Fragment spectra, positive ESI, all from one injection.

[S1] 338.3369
mz[69.0694]=999 <C5H9+>
mz[83.0854]=993 <C6H11+>
mz[57.0692]=751 <C4H9+>
mz[71.0851]=498 <C5H11+>
mz[55.0537]=490 <C4H7+>
mz[97.1011]=482 <C7H13+>
mz[81.0697]=439 <C6H9+>
mz[95.0855]=332 <C7H11+>
mz[100.0757]=222 <C5H10NO+>
mz[85.1011]=215 <C6H13+>
mz[86.0601]=204 <C4H8NO+>
mz[67.0537]=198 <C5H7+>
mz[114.0912]=176 <C6H12NO+>
mz[93.0699]=166 <C7H9+>
mz[97.0647]=151 <C6H9O+>
mz[121.1010]=148 <C9H13+>
mz[109.1011]=145 <C8H13+>
mz[111.1168]=144 <C8H15+>
mz[135.1168]=136 <C10H15+>
mz[107.0855]=124 <C8H11+>
mz[111.0804]=123 <C7H11O+>
mz[149.1324]=114 <C11H17+>
ID: A weak lead: FA 22:1 amide, C22H43NO, [M+H]+. Elutes at 11.1 min.

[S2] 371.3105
mz[147.0651]=999 <C6H11O4+>
mz[129.0543]=953 <C6H9O3+>
mz[101.0595]=769 <C5H9O2+>
mz[111.0441]=426 <C6H7O2+>
mz[57.0689]=378 <C4H9+ from *CCCC>
mz[71.0848]=356 <C5H11+>
mz[83.0481]=82 <C5H7O+>
mz[109.1016]=62 <C8H13+>
mz[55.0534]=61 <C4H7+>
mz[102.0637]=51
mz[148.0695]=49
mz[135.1161]=45 <C10H15+>
mz[130.0579]=44
mz[46.0647]=41
mz[59.0490]=41 <C3H7O+>
mz[69.0695]=38
mz[177.1665]=34
mz[123.1187]=33
ID: Likely Di(2-ethylhexyl) adipate, CCCCC(CC)COC(=O)CCCCC(=O)OCC(CC)CCCC (C22H42O4, [M+H]+). Likely class: Fatty Acyls. Elutes at 11.2 min.
Chance of each structure for C22H42O4 [M+H]+: Di(2-ethylhexyl) adipate, CCCCC(CC)COC(=O)CCCCC(=O)OCC(CC)CCCC (88%); none of these (12%)

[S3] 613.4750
mz[335.2580]=999 <C21H35O3+>
mz[613.4818]=447 <precursor>
mz[283.2636]=391 <C18H35O2+>
mz[261.2221]=377 <C18H29O+>
mz[259.2047]=314 <C18H27O+>
mz[81.0703]=268 <C6H9+>
mz[147.1173]=265 <C11H15+>
mz[109.1002]=264 <C8H13+>
mz[163.1493]=245
mz[313.2737]=233 <C19H37O3+>
mz[337.2745]=223 <C21H37O3+>
mz[149.1329]=181 <C11H17+>
mz[336.2622]=174
mz[161.1318]=173 <C12H17+>
mz[95.0844]=165
mz[121.1017]=141 <C9H13+>
mz[145.1011]=136 <C11H13+>
mz[241.1964]=135
mz[133.1005]=135 <C10H13+>
mz[187.1480]=125 <C14H19+>
mz[260.2100]=120
mz[595.4704]=115 <C39H63O4+ (H2O lost)>
ID: Tentative composition C39H65O5+. Elutes at 11.4 min.

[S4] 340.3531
mz[340.3575]=999 <precursor>
mz[69.0696]=909 <C5H9+>
mz[83.0854]=898 <C6H11+>
mz[57.0692]=602 <C4H9+>
mz[97.1011]=480 <C7H13+>
mz[71.0851]=438 <C5H11+>
mz[55.0537]=437 <C4H7+>
mz[95.0856]=298 <C7H11+>
mz[81.0697]=278 <C6H9+>
mz[100.0757]=224 <C5H10NO+>
mz[114.0913]=215 <C6H12NO+>
mz[86.0604]=214 <C4H8NO+>
mz[135.1166]=210 <C10H15+>
mz[67.0539]=189 <C5H7+>
mz[85.1008]=176 <C6H13+>
mz[93.0697]=171 <C7H9+>
mz[121.1013]=151 <C9H13+>
mz[149.1325]=144 <C11H17+>
mz[109.1008]=139 <C8H13+>
mz[111.0801]=130 <C7H11O+>
mz[97.0645]=127 <C6H9O+>
mz[107.0850]=125 <C8H11+>
ID: Tentative composition C22H46NO+. Elutes at 11.4 min.
Chance of each structure for C22H45NO [M+H]+: Docosanamide, CCCCCCCCCCCCCCCCCCCCCC(N)=O (15%); none of these (85%)

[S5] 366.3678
mz[83.0855]=999 <C6H11+>
mz[57.0694]=868 <C4H9+>
mz[69.0696]=674 <C5H9+>
mz[81.0693]=645 <C6H9+>
mz[135.1167]=569 <C10H15+>
mz[95.0852]=547 <C7H11+>
mz[97.1011]=507 <C7H13+>
mz[55.0538]=443 <C4H7+>
mz[71.0853]=428 <C5H11+>
mz[121.1014]=412 <C9H13+>
mz[109.1013]=396 <C8H13+>
mz[114.0920]=367 <C6H12NO+>
mz[85.1011]=323 <C6H13+>
mz[107.0847]=316 <C8H11+>
mz[149.1320]=301 <C11H17+>
mz[366.3725]=279 <precursor>
mz[142.1225]=274 <C8H16NO+>
mz[100.0752]=267 <C5H10NO+>
mz[161.1325]=260 <C12H17+>
mz[79.0542]=243 <C6H7+>
mz[147.1162]=234 <C11H15+>
mz[111.0804]=233 <C7H11O+>
ID: A weak lead: FA 24:1 amide, C24H47NO, [M+H]+. Elutes at 11.4 min.

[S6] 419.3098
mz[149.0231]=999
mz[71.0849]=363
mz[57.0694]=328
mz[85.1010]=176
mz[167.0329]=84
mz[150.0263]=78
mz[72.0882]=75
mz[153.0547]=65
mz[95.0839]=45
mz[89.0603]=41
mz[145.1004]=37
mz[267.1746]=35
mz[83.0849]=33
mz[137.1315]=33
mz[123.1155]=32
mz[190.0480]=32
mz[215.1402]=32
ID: By mass alone: 153.0547 C8H9O3+, 85.1010 C6H13+, 71.0849 C5H11+, 57.0694 C4H9+. Tentative formulas, best first: C26H43O4+ 0.32; C24H44NaO4+ 0.09. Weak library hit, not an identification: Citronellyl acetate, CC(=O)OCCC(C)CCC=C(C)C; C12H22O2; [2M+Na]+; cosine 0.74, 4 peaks. Elutes at 11.5 min.

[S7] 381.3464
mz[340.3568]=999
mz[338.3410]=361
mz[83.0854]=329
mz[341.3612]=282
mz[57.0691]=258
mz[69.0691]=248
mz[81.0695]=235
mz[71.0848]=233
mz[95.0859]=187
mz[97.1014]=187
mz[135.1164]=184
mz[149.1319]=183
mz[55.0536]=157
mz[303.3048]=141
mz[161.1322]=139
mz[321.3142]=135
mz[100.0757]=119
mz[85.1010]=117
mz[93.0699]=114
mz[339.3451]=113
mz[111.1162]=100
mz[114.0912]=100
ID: By mass alone: 161.1322 C12H17+, 149.1319 C11H17+, 135.1164 C10H15+, 111.1162 C8H15+, 97.1014 C7H13+, 95.0859 C7H11+, 93.0699 C7H9+, 85.1010 C6H13+, 83.0854 C6H11+, 81.0695 C6H9+, 71.0848 C5H11+, 69.0691 C5H9+, 57.0691 C4H9+, 55.0536 C4H7+. No confident formula. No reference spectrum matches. Elutes at 11.6 min.

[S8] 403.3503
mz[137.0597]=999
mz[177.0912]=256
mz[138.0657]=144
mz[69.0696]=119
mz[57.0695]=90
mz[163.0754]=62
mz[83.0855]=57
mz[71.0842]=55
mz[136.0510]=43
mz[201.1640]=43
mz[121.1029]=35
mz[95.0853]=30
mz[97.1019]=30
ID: By mass alone: 83.0855 C6H11+, 69.0696 C5H9+, 57.0695 C4H9+. Tentative formulas, best first: C22H47N2O4+ 0.20. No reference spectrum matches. Elutes at 11.7 min.

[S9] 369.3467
mz[83.0852]=999 <C6H11+>
mz[147.1169]=986 <C11H15+>
mz[109.1009]=933 <C8H13+>
mz[161.1328]=891 <C12H17+>
mz[135.1166]=661 <C10H15+>
mz[81.0700]=591 <C6H9+>
mz[95.0856]=530 <C7H11+>
mz[69.0690]=434 <C5H9+>
mz[55.0535]=408 <C4H7+>
mz[123.1185]=406
mz[67.0537]=399 <C5H7+>
mz[215.1792]=386 <C16H23+>
mz[201.1622]=371
mz[57.0693]=357 <C4H9+>
mz[149.1317]=355 <C11H17+>
mz[107.0859]=346 <C8H11+>
mz[163.1496]=316
mz[121.1008]=307 <C9H13+>
mz[189.1641]=242 <C14H21+>
mz[175.1498]=231
mz[243.2160]=227
mz[93.0692]=214 <C7H9+>
ID: Tentatively 5-beta-cholestan-3-beta,6-beta-diol, CC(C)CCCC(C)C1CCC2C3CC(O)C4CC(O)CCC4(C)C3CCC12C or a related isomer (C27H48O2, [M+H-2H2O]+). Likely class: Steroids and steroid derivatives. Elutes at 11.7 min.

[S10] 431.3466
mz[167.0706]=999 <C9H11O3+>
mz[165.0897]=332
mz[207.1010]=273 <C12H15O3+>
mz[57.0690]=250 <C4H9+>
mz[165.0547]=212 <C9H9O3+>
mz[193.0854]=210 <C11H13O3+>
mz[151.0744]=198 <C9H11O2+>
mz[71.0859]=170 <C5H11+>
mz[83.0848]=139 <C6H11+>
mz[69.0698]=132 <C5H9+>
mz[221.1172]=125 <C13H17O3+>
mz[177.0904]=123 <C11H13O2+>
mz[85.0997]=122
mz[81.0703]=108 <C6H9+>
mz[168.0738]=101
mz[191.1068]=95 <C12H15O2+>
mz[429.3721]=91
mz[217.1209]=87 <C14H17O2+>
mz[95.0847]=86 <C7H11+>
mz[413.3434]=83 <C28H45O2+ (H2O lost)>
mz[179.0690]=80 <C10H11O3+>
mz[175.0750]=76 <C11H11O2+>
ID: C28H47O3+; most likely C28H46O3 as [M+H]+. No structure assigned. Elutes at 11.8 min.
Chance of each structure for C28H46O3 [M+H]+: CC(=CCC1=C(O)C(C)=C(C)C(=O)C1=O)CCCC(C)CCCC(C)CCCC(C)C (25%); CC1=C(C)C2=C(CCC(C)(CCCC(C)CCCC(C)CCCC(C)C)O2)C(=O)C1=O (19%); 2-hexadecyl-2,7,8-trimethyl-3,4-dihydrochromene-5,6-dione, CCCCCCCCCCCCCCCCC1(C)CCC2=C(O1)C(C)=C(C)C(=O)C2=O (3%); none of these (53%)

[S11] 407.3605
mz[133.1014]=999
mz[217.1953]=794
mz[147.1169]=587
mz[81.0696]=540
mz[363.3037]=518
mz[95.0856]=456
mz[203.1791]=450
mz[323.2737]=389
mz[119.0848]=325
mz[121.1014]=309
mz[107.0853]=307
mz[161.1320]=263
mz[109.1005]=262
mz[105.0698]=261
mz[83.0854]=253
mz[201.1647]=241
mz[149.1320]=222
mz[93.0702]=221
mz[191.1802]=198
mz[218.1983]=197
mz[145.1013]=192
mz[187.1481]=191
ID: Tentative formulas, best first: C25H47N2O2+ 0.63. The first would be C25H46N2O2 as [M+H]+. Under C25H47N2O2+: main product ions: 217.1953 C16H25+, 203.1791 C15H23+, 201.1647 C15H21+, 191.1802 C14H23+, 187.1481 C14H19+, 161.1320 C12H17+, 149.1320 C11H17+, 147.1169 C11H15+, 145.1013 C11H13+, 133.1014 C10H13+, 121.1014 C9H13+, 119.0848 C9H11+, 109.1005 C8H13+, 107.0853 C8H11+, 105.0698 C8H9+, 95.0856 C7H11+, 93.0702 C7H9+, 83.0854 C6H11+, 81.0696 C6H9+. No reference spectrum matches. Elutes at 12.0 min.

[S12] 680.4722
mz[607.3926]=999 <C38H56O4P+ (C4H11N lost)>
mz[551.3300]=986 <C34H48O4P+>
mz[663.4556]=451 <C42H64O4P+ (NH3 lost)>
mz[608.3964]=427
mz[495.2667]=368 <C30H40O4P+>
mz[552.3340]=309
mz[664.4592]=186
mz[609.3997]=94
mz[496.2714]=87
mz[553.3356]=65
mz[665.4620]=50
mz[59.0489]=40 <C3H7O+>
ID: Likely Tris(2,4-di-tert-butylphenyl)phosphate, CC(C)(C)c1ccc(OP(=O)(Oc2ccc(C(C)(C)C)cc2C(C)(C)C)Oc2ccc(C(C)(C)C)cc2C(C)(C)C)c(C(C)(C)C)c1 (C42H63O4P, [M+NH4]+). Likely class: Organic phosphoric acids and derivatives. Elutes at 12.3 min.
Chance of each structure for C42H63O4P [M+NH4]+: Tris(2,4-di-tert-butylphenyl)phosphate, CC(C)(C)c1ccc(OP(=O)(Oc2ccc(C(C)(C)C)cc2C(C)(C)C)Oc2ccc(C(C)(C)C)cc2C(C)(C)C)c(C(C)(C)C)c1 (80%); none of these (20%)

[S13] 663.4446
mz[551.3301]=999 <C34H48O4P+>
mz[495.2672]=980 <C30H40O4P+>
mz[283.2632]=642
mz[607.3925]=610 <C38H56O4P+ (C4H8 lost)>
mz[552.3337]=330
mz[496.2721]=287
mz[608.3973]=203
mz[439.2029]=145 <C26H32O4P+>
mz[663.4544]=129 <precursor>
mz[269.2486]=128
mz[284.2656]=114
mz[255.2325]=95
mz[553.3345]=79
mz[609.3957]=74
mz[497.2806]=70 <C30H42O4P+>
mz[59.0494]=70 <C3H7O+>
mz[57.0697]=70 <C4H9+>
mz[440.2074]=52
mz[233.1754]=39
mz[311.2983]=38
mz[175.1322]=38
mz[89.0601]=36
ID: [M+H]+ of C42H63O4P; best candidate, uncertain: Tris(2,4-di-tert-butylphenyl)phosphate, CC(C)(C)c1ccc(OP(=O)(Oc2ccc(C(C)(C)C)cc2C(C)(C)C)Oc2ccc(C(C)(C)C)cc2C(C)(C)C)c(C(C)(C)C)c1. Likely class: Organic phosphoric acids and derivatives. Elutes at 12.3 min.
Chance of each structure for C42H63O4P [M+H]+: Tris(2,4-di-tert-butylphenyl)phosphate, CC(C)(C)c1ccc(OP(=O)(Oc2ccc(C(C)(C)C)cc2C(C)(C)C)Oc2ccc(C(C)(C)C)cc2C(C)(C)C)c(C(C)(C)C)c1 (57%); tris(3,5-ditert-butylphenyl) phosphate, CC(C)(C)c1cc(OP(=O)(Oc2cc(C(C)(C)C)cc(C(C)(C)C)c2)Oc2cc(C(C)(C)C)cc(C(C)(C)C)c2)cc(C(C)(C)C)c1 (13%); tris(2,5-ditert-butylphenyl) phosphate, CC(C)(C)c1ccc(C(C)(C)C)c(OP(=O)(Oc2cc(C(C)(C)C)ccc2C(C)(C)C)Oc2cc(C(C)(C)C)ccc2C(C)(C)C)c1 (4%); none of these (26%)

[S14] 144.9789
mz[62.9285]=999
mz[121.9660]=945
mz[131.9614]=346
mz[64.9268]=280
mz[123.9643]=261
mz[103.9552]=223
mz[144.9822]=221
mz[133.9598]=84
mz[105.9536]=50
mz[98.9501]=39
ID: Likely inorganic or metal-containing ion. Elutes at 12.4 min.

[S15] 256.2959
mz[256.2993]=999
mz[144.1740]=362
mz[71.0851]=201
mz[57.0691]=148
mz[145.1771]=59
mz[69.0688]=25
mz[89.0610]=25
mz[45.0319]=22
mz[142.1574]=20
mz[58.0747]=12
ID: No confident formula. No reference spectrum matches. Elutes at 12.5 min.

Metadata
Species: Taonia atomaria
Mass spectrometer: LCMS q-Tof
Preparation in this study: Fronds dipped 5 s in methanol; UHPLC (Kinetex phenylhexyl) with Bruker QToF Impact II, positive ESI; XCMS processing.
Run details: material: algal surface extract; extract: methanol, 5 s dip
Project: Taonia atomaria surface metabolome 2017 monitoring
Keywords: Seaweed, Taonia atomaria, Surface metabolome, Epibiosis, LCMS
Repository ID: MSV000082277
